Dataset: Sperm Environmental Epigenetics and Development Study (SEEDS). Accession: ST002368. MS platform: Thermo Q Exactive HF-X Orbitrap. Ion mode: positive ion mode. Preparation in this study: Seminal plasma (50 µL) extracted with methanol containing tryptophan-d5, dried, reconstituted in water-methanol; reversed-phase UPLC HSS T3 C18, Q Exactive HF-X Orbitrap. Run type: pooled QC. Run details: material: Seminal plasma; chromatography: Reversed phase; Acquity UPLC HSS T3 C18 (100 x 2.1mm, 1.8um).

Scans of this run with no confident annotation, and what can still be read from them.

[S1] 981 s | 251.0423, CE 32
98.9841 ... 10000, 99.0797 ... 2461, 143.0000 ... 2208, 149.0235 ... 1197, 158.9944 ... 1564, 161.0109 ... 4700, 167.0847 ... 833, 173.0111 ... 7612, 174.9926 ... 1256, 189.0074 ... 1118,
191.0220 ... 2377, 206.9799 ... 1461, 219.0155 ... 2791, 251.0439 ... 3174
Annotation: Likely metal adduct ion. The spectrum may be mixed.

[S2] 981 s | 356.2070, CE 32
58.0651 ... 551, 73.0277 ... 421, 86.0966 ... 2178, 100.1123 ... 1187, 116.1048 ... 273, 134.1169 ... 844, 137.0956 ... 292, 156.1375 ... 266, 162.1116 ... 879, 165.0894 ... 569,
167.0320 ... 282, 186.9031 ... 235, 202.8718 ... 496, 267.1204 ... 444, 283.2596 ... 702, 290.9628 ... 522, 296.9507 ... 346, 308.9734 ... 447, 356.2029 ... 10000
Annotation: Fragments with one fitting formula: 100.1123 C6H14N+, 86.0966 C5H12N+, 58.0651 C3H8N+.

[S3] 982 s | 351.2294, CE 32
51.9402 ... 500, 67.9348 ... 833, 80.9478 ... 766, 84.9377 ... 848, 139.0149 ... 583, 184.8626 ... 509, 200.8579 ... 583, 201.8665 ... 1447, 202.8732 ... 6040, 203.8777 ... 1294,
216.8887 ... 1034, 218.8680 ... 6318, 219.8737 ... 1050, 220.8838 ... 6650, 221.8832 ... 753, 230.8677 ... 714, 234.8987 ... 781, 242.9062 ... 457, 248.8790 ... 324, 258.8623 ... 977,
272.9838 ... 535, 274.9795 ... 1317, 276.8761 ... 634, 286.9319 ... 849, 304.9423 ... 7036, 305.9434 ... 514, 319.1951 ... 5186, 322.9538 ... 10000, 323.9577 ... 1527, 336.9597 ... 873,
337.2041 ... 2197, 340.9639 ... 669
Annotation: Tentative composition C22H32NaO2+. This ion alone may not settle the call. Some main peaks are unassigned, so the spectrum may be mixed. The spectrum may be mixed.

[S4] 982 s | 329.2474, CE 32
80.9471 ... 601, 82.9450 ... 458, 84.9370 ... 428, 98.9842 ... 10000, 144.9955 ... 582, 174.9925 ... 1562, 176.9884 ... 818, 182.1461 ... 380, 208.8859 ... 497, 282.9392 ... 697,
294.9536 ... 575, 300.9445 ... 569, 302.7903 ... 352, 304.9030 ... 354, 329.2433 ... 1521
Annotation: Composition C22H33O2+; not identified further. A better scan would help confirm this. Some main peaks are unassigned, so the spectrum may be mixed. The spectrum may be mixed.

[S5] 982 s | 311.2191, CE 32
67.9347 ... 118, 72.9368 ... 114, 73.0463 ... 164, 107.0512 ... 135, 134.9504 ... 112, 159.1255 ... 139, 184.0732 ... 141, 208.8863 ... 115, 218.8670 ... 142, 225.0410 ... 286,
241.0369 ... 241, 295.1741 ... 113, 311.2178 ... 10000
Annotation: Likely magnesium adduct ion: MgC18H32ONa+. A better scan would help confirm this.

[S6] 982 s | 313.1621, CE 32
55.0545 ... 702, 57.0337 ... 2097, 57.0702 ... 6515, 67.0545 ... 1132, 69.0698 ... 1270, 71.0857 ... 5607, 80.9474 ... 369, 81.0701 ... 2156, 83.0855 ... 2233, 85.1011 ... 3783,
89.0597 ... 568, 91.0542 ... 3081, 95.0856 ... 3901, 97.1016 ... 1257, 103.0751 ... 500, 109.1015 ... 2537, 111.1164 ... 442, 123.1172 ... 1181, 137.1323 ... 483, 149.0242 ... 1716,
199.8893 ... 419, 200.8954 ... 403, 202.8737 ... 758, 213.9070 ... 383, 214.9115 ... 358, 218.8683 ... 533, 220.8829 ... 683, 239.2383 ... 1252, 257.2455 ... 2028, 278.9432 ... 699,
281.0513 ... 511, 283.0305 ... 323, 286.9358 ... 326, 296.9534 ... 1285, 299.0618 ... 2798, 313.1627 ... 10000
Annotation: Tentative composition C14H26NaO6+. The call may need more than this one scan. The spectrum may be mixed.
Peak assignments: 55.0545 C4H7+; 57.0337 C3H5O+; 57.0702 C4H9+; 67.0545 C5H7+; 69.0698 C5H9+; 71.0857 C5H11+; 81.0701 C6H9+; 83.0855 C6H11+; 85.1011 C6H13+; 89.0597 C4H9O2+; 91.0542 C7H7+; 95.0856 C7H11+; 97.1016 C7H13+; 103.0751 C5H11O2+; 109.1015 C8H13+; 111.1164 C8H15+; 123.1172 C9H15+; 137.1323 C10H17+; 313.1627 C14H26NaO6+ (precursor)

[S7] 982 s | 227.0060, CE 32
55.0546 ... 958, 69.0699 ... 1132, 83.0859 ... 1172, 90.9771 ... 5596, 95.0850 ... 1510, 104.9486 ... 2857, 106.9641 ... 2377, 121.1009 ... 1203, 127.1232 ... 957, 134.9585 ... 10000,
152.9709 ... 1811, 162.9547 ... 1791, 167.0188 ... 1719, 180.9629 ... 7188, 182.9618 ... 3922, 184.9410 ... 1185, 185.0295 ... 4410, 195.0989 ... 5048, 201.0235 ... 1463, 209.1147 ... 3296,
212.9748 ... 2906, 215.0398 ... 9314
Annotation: Likely nickel adduct ion: NiC6H12NO3Na+. The spectrum may be mixed.

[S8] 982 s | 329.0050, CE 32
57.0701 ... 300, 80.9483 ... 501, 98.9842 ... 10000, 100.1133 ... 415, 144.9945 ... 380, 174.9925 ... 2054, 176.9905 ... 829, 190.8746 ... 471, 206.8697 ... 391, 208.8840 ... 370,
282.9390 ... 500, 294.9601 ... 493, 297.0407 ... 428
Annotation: Likely inorganic or metal-containing ion. A better scan would help confirm this. The spectrum may be mixed.

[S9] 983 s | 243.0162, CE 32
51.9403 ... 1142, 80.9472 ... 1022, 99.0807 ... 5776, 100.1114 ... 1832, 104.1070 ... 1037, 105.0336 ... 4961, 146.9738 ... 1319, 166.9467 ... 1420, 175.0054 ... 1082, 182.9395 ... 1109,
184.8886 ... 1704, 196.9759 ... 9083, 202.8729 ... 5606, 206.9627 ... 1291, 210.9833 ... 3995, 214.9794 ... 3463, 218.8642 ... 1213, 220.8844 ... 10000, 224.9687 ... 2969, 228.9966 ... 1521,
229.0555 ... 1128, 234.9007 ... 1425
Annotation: Likely inorganic or metal-containing ion. The spectrum may be mixed.

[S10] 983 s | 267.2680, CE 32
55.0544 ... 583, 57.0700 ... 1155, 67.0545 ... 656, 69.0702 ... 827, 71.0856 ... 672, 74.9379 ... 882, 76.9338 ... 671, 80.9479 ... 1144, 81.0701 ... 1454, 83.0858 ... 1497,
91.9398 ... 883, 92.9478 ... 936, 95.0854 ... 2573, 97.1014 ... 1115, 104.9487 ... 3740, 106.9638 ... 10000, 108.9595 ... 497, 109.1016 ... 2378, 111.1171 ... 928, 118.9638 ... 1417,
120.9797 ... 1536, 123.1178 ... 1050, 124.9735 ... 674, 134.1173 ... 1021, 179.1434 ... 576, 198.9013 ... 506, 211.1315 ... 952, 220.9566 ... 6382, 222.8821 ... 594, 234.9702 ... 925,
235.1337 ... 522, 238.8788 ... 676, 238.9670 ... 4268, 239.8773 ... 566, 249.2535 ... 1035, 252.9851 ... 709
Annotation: Tentative composition C18H35O+. Some main peaks are unassigned, so the spectrum may be mixed. The spectrum may be mixed.

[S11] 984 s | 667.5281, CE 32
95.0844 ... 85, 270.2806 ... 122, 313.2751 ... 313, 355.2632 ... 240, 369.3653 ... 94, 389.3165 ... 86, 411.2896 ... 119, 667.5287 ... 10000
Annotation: C41H72NaO5+; most likely C41H72O5 as [M+Na]+. No structure assigned. Likely class: Glycerolipids. A better scan would help confirm this.
Peak assignments: 313.2751 C19H37O3+; 355.2632 C24H35O2+; 667.5287 C41H72NaO5+ (precursor)

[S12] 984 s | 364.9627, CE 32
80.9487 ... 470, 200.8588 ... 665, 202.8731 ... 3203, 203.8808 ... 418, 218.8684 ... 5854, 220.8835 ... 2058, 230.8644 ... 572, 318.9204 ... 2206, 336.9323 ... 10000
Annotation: Likely inorganic or metal-containing ion.

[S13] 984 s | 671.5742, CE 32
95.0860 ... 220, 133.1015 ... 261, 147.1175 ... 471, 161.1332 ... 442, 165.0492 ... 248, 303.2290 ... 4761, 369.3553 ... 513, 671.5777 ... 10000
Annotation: Tentatively the lipid CE 18:2 (C45H76O2, [M+Na]+).
Peak assignments: 95.0860 C7H11+; 133.1015 C10H13+; 147.1175 C11H15+; 161.1332 C12H17+; 303.2290 C18H32NaO2+; 671.5777 C45H76NaO2+ (precursor)

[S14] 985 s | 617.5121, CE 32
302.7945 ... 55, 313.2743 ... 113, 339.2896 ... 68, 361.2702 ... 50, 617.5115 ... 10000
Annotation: C37H70NaO5+; most likely C37H70O5 as [M+Na]+. No structure assigned. Likely class: Glycerolipids.
Peak assignments: 313.2743 C19H37O3+; 339.2896 C21H39O3+; 617.5115 C37H70NaO5+ (precursor)

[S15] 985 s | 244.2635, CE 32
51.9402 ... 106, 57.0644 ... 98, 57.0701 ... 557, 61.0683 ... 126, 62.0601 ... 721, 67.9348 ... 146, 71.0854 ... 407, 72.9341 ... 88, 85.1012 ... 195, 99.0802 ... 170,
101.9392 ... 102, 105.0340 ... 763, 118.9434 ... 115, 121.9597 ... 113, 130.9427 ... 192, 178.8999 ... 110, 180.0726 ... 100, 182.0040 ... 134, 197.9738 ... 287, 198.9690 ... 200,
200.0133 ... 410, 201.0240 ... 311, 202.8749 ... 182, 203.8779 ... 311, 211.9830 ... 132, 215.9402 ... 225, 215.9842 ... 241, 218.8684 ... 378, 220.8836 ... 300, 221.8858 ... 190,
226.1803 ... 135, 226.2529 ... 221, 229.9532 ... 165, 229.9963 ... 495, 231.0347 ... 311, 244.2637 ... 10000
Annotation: C15H34NO+; most likely C15H33NO as [M+H]+. No structure assigned.

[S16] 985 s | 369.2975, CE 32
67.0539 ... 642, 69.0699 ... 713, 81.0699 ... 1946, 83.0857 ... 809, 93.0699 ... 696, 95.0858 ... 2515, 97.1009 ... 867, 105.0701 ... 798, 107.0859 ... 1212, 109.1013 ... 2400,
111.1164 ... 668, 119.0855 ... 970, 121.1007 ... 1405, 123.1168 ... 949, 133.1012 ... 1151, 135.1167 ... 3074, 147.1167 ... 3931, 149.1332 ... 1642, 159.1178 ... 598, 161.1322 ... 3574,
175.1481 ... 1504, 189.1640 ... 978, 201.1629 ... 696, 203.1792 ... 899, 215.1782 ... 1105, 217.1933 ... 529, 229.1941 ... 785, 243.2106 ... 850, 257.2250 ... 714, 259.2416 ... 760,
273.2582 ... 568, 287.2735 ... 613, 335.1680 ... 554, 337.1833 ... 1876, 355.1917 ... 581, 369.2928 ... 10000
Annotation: Tentative formulas, best first: C20H42NaO4+ (score 0.19, explains 81%). Fragments with one fitting formula: 161.1322 C12H17+, 147.1167 C11H15+, 135.1167 C10H15+, 133.1012 C10H13+, 123.1168 C9H15+, 121.1007 C9H13+, 119.0855 C9H11+, 111.1164 C8H15+, 109.1013 C8H13+, 107.0859 C8H11+, 105.0701 C8H9+, 97.1009 C7H13+, 95.0858 C7H11+, 93.0699 C7H9+, 83.0857 C6H11+, 81.0699 C6H9+, 69.0699 C5H9+, 67.0539 C5H7+. The spectrum may be mixed.
